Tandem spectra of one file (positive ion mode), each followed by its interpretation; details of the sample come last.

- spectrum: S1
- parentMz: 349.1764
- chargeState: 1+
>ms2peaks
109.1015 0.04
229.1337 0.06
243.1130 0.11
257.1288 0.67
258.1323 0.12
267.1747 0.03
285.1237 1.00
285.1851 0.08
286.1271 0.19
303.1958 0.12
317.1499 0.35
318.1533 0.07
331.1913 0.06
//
Ion C18H25N2O5+, likely [M+H]+ of C18H24N2O5; structure open. (p = 0.90). It comes off at 3.5 min.
Peak assignments: 109.1015 C8H13+; 229.1337 C14H17N2O+; 243.1130 C14H15N2O2+; 257.1288 C15H17N2O2+ (loss of C3H8O3); 285.1237 C16H17N2O3+ (loss of C2H8O2); 317.1499 C17H21N2O4+ (loss of CH4O)

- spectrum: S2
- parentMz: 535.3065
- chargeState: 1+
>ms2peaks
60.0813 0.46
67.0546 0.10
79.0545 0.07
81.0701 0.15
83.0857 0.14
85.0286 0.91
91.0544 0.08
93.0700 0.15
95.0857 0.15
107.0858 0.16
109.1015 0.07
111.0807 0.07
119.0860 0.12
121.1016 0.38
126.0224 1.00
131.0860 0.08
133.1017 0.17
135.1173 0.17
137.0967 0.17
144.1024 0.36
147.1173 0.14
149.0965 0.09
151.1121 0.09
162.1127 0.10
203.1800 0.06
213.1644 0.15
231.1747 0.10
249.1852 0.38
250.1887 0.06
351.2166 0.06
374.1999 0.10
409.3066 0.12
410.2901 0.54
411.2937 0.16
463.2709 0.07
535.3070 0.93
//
Ion C25H47N2O8S+, likely [M+H]+ of C25H46N2O8S; structure open. (p = 0.83). It comes off at 3.5 min.
Peak assignments: 60.0813 C3H10N+; 67.0546 C5H7+; 79.0545 C6H7+; 81.0701 C6H9+; 83.0857 C6H11+; 85.0286 C4H5O2+; 91.0544 C7H7+; 93.0700 C7H9+; 95.0857 C7H11+; 107.0858 C8H11+; 109.1015 C8H13+; 111.0807 C7H11O+; 119.0860 C9H11+; 121.1016 C9H13+; 126.0224 C2H8NO3S+; 131.0860 C10H11+; 133.1017 C10H13+; 135.1173 C10H15+; 137.0967 C9H13O+; 144.1024 C7H14NO2+; 147.1173 C11H15+; 149.0965 C10H13O+; 151.1121 C10H15O+; 162.1127 C7H16NO3+; 203.1800 C15H23+; 213.1644 C16H21+; 231.1747 C16H23O+; 249.1852 C16H25O2+; 351.2166 C20H31O5+; 374.1999 C18H32NO5S+; 409.3066 C23H41N2O4+; 410.2901 C23H40NO5+; 535.3070 precursor
Chance of each structure for C25H46N2O8S [M+H]+: 0.18 C[N+](C)(C)CC(CC(=O)[O-])OC(=O)CCCCCCCC=CCCCCCC(=O)NCCS(=O)(=O)O (in silico); 0.82 other

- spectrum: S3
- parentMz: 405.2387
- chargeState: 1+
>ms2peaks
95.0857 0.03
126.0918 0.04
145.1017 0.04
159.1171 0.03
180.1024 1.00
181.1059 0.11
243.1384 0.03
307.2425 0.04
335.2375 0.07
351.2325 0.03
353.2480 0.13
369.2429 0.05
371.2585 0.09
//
Tentative formulas, best first: C22H33N2O5+ (56% of fragment height). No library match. It comes off at 3.5 min.

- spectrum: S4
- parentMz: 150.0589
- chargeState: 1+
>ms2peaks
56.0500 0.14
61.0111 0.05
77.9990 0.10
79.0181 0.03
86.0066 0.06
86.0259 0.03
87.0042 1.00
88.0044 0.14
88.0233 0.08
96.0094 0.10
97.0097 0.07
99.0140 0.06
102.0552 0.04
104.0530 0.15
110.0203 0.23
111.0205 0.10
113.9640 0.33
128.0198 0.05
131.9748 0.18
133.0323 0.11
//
Ion formula C5H12NO2S+; adduct and structure open. Some main peaks are unassigned, so the spectrum may be mixed. It comes off at 3.5 min.

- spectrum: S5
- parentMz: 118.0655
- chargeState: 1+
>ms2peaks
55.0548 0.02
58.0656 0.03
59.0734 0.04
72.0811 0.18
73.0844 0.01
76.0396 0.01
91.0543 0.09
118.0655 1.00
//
Ion formula C8H8N+; adduct and structure open. It comes off at 3.5 min.

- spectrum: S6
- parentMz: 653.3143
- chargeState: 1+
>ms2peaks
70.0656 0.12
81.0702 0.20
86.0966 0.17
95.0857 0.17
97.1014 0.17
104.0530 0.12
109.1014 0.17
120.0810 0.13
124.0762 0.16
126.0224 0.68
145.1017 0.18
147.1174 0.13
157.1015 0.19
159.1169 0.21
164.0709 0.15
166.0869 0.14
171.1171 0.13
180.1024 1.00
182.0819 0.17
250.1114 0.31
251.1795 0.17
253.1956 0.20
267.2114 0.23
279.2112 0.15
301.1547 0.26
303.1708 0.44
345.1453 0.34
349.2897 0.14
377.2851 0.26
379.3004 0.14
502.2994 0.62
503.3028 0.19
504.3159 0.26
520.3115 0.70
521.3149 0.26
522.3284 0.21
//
Low-mass fragments fit 171.1171 C13H15+, 166.0869 C9H12NO2+, 159.1169 C12H15+, 157.1015 C12H13+, 147.1174 C11H15+, 145.1017 C11H13+, 124.0762 C7H10NO+, 120.0810 C8H10N+, 109.1014 C8H13+, 97.1014 C7H13+, 95.0857 C7H11+, 86.0966 C5H12N+, 81.0702 C6H9+, 70.0656 C4H8N+. Commonly read as 86.0966 (leucine or isoleucine immonium), though other structures fit. Formula: undetermined. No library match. It comes off at 3.6 min.

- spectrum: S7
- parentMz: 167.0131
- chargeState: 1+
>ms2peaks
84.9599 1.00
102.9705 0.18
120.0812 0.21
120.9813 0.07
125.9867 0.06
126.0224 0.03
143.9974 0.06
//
Probably not a sample metabolite as such: calcium adduct ion, CaC5H7N2O2+. (p = 0.86). It comes off at 3.6 min.

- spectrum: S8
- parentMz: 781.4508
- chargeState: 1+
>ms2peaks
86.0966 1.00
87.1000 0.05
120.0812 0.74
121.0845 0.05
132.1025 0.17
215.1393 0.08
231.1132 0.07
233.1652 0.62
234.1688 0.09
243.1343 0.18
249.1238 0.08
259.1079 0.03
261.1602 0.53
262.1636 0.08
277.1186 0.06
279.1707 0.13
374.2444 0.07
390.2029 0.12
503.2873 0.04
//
Ion formula probably C41H61N6O9+. (p = 0.56). It comes off at 3.6 min.
Peak assignments: 86.0966 C5H12N+; 120.0812 C8H10N+; 132.1025 C6H14NO2+; 215.1393 C10H19N2O3+; 231.1132 C13H15N2O2+; 233.1652 C14H21N2O+; 243.1343 C11H19N2O4+; 249.1238 C13H17N2O3+; 261.1602 C15H21N2O2+; 277.1186 C14H17N2O4+; 279.1707 C15H23N2O3+; 374.2444 C21H32N3O3+; 390.2029 C20H28N3O5+
Chance of each structure for C41H60N6O9 [M+H]+: 0.12 CCC(C)C(NC(=O)C(N)CCC(=O)O)C(=O)NC(Cc1ccccc1)C(=O)NC(CC(C)C)C(=O)NC(Cc1ccccc1)C(=O)NC(CC(C)C)C(=O)O (in silico); 0.88 other

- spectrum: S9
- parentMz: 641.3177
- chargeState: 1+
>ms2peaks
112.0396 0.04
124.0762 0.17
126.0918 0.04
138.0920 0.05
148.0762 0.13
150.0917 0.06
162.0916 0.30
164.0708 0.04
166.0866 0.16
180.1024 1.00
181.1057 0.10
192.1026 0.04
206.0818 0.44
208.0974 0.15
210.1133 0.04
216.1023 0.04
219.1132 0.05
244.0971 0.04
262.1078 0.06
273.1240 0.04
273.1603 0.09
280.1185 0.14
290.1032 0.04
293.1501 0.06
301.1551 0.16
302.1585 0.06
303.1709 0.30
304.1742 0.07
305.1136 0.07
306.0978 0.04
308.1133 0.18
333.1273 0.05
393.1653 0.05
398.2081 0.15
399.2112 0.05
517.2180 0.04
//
Low-mass fragments fit 150.0917 C9H12NO+, 124.0762 C7H10NO+. Formula: undetermined. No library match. It comes off at 3.6 min.

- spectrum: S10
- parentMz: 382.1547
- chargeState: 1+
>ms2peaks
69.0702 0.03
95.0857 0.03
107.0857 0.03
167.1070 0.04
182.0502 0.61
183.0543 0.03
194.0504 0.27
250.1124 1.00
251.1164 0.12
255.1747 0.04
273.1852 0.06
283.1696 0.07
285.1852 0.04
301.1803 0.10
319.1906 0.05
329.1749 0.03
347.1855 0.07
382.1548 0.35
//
Likely CSc1nc(NCC=C(C)C)c2ncn(C3OC(CO)C(O)C3O)c2n1 (C16H23N5O4S, [M+H]+). Class: Purine nucleosides. (p = 0.72). It comes off at 3.6 min.
Peak assignments: 167.1070 C10H15O2+; 182.0502 C6H8N5S+; 194.0504 C7H8N5S+; 250.1124 C11H16N5S+; 382.1548 precursor
Chance of each structure for C16H23N5O4S [M+H]+: 0.72 CSc1nc(NCC=C(C)C)c2ncn(C3OC(CO)C(O)C3O)c2n1; 0.28 other

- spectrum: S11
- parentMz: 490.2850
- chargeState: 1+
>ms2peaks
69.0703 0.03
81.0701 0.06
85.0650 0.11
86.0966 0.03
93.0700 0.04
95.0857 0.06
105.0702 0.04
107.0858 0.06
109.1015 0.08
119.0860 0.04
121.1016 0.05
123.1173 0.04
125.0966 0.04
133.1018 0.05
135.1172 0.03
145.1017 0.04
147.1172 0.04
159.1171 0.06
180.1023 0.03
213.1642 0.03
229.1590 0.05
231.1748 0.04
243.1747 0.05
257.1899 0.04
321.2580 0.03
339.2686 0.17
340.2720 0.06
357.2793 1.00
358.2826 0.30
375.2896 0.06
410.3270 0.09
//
Ion C24H44NO7S+, likely [M+NH4]+ of C24H40O7S; structure open. It comes off at 3.6 min.

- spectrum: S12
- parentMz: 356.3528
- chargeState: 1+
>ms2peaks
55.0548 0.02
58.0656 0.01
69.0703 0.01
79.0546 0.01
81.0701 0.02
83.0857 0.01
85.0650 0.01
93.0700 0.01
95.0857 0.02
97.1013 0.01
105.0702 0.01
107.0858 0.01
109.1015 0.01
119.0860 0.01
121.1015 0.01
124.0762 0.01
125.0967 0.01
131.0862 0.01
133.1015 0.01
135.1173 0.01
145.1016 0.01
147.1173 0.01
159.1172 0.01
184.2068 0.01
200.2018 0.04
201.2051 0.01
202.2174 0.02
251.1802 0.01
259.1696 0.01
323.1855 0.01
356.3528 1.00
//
Ion formula probably C22H46NO2+. (p = 0.71). It comes off at 3.6 min.
Peak assignments: 55.0548 C4H7+; 58.0656 C3H8N+; 69.0703 C5H9+; 79.0546 C6H7+; 81.0701 C6H9+; 83.0857 C6H11+; 85.0650 C5H9O+; 93.0700 C7H9+; 95.0857 C7H11+; 97.1013 C7H13+; 105.0702 C8H9+; 107.0858 C8H11+; 109.1015 C8H13+; 119.0860 C9H11+; 121.1015 C9H13+; 125.0967 C8H13O+; 133.1015 C10H13+; 135.1173 C10H15+; 147.1173 C11H15+; 184.2068 C12H26N+; 200.2018 C12H26NO+; 202.2174 C12H28NO+; 356.3528 precursor

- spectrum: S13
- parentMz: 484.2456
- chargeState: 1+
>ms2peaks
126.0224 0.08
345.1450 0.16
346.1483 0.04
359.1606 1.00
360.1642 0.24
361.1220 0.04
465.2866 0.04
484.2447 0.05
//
Ion formula probably C26H34N3O6+. (p = 0.66). It comes off at 3.7 min.
Peak assignments: 345.1450 C18H21N2O5+; 359.1606 C19H23N2O5+; 484.2447 precursor

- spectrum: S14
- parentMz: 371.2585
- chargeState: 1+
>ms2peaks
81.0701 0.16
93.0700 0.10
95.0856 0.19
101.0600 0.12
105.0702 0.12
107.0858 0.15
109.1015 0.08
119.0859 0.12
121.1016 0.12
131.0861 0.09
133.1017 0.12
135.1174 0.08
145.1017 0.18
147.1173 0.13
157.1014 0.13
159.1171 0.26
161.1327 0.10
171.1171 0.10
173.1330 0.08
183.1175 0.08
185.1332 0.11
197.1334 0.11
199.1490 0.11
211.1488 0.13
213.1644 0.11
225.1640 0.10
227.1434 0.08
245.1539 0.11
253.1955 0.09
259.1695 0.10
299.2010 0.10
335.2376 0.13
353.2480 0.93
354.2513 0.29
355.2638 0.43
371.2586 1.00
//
Ion C24H35O3+, likely [M+H-2H2O]+ of C24H38O5; structure open. Class: Steroids and steroid derivatives. (p = 0.77). It comes off at 3.7 min.
Peak assignments: 81.0701 C6H9+; 93.0700 C7H9+; 95.0856 C7H11+; 101.0600 C5H9O2+; 105.0702 C8H9+; 107.0858 C8H11+; 109.1015 C8H13+; 119.0859 C9H11+; 121.1016 C9H13+; 131.0861 C10H11+; 133.1017 C10H13+; 135.1174 C10H15+; 145.1017 C11H13+; 147.1173 C11H15+; 157.1014 C12H13+; 159.1171 C12H15+; 161.1327 C12H17+; 171.1171 C13H15+; 173.1330 C13H17+; 183.1175 C14H15+; 185.1332 C14H17+; 197.1334 C15H17+; 199.1490 C15H19+; 211.1488 C16H19+; 213.1644 C16H21+; 225.1640 C17H21+; 227.1434 C16H19O+; 245.1539 C16H21O2+; 253.1955 C19H25+; 259.1695 C17H23O2+; 299.2010 C20H27O2+ (loss of C4H8O); 335.2376 C24H31O+ (loss of 2 H2O); 353.2480 C24H33O2+ (loss of H2O); 371.2586 precursor
Chance of each structure for C24H38O5 [M+H-2H2O]+: 0.12 CC(CCC(=O)O)C1CCC2C3C(=CC(O)C12C)C1(C)CCC(O)CC1CC3O; 0.10 CC(CCC(=O)O)C1CCC2C3C(=O)C(O)C4CC(O)CCC4(C)C3CCC12C; 0.03 CC(CCC(=O)O)C1CCC2C3C(O)C=C4CC(O)CCC4(C)C3C(O)CC12C; 0.75 other

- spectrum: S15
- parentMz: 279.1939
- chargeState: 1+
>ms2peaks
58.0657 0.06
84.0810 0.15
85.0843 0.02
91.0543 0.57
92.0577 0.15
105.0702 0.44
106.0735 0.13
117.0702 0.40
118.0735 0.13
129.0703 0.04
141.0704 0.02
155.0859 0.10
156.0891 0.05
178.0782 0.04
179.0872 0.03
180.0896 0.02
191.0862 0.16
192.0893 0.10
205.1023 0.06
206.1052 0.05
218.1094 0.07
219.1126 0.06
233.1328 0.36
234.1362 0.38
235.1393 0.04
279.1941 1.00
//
Ion formula C20H24N+; adduct and structure open. Class: Dibenzocycloheptenes. What was isolated is the M+1 isotope of that ion. (p = 0.98). It comes off at 3.7 min.

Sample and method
Sample origin: Mus musculus
Mass spectrometer: Q-Exactive
Sample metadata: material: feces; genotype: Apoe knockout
Study: ApoEKO IHC mousegut
